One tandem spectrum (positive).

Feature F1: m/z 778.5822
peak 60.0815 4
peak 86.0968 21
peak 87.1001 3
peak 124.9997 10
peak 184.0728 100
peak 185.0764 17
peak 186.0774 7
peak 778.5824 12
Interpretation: A weak lead: PC 34:1;O, C42H82NO9P, [M+H]+. What was isolated is the M+2 isotope of that ion. Confidence 0.53. Retention time: 619 s.

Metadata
Organism: Homo sapiens
MS platform: Q-Exactive HF
This injection: treatment: before mindfulness training (control); time: before training
Study: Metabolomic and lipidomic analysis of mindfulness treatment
